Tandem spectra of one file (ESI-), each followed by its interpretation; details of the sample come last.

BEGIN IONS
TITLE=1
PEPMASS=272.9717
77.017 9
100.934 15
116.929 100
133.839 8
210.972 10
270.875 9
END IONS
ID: Reads as inorganic or metal-containing ion. tR 357 s. Energy setting: 30.

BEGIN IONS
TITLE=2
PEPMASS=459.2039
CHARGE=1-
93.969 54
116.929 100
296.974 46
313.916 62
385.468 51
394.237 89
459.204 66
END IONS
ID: Ion formula C25H31O8-; adduct and structure open. This scan alone may not settle the call. Much of the strong signal is not assigned to this ion. tR 358 s. Energy setting: 30.

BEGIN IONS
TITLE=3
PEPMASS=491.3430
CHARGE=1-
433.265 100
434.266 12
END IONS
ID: Ranked ion formulas (unconfirmed): C26H51O6S- (55% of fragment height). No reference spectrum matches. tR 357 s. Energy setting: 30.

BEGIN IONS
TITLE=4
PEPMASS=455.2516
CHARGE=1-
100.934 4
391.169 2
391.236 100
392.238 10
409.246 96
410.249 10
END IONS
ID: Precursor loses CH2O2 to 409.246, CH2O2 + H2O to 391.236. No confident formula. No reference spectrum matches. tR 358 s. Energy setting: 30.

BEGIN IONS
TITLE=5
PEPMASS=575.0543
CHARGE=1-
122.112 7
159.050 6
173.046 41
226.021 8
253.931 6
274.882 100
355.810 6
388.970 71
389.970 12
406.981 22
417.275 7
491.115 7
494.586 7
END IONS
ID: Reads as inorganic or metal-containing ion. The spectrum may be mixed. tR 359 s. Energy setting: 30.

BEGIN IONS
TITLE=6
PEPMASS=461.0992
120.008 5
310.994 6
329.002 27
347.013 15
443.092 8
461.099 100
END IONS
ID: Ranked ion formulas (unconfirmed): C16H21N4O10S- (83% of fragment height). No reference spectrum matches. tR 357 s. Energy setting: 30.

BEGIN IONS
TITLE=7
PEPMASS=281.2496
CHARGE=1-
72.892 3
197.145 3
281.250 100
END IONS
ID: Ion formula C18H33O2-; adduct and structure open. This scan alone may not settle the call. tR 359 s. Energy setting: 30.

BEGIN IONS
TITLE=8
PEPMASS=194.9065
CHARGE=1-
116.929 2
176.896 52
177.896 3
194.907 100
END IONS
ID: Reads as inorganic or metal-containing ion. tR 357 s. Energy setting: 30.

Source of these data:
MS platform: Thermo Orbitrap Exploris 120
Study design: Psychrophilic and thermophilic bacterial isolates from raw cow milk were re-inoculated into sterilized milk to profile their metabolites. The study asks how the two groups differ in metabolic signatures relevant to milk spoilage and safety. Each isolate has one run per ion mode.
This injection: method: negative ion mode; material: sterilized milk culture; group: psychrophile; strain: isolate A40; treatment: psychrophilic isolate inoculated, 6.5 C for 10 days
Dataset: Community structure and metabolite profiles of psychrophiles and thermophiles in bovine raw milk from arid inland areas
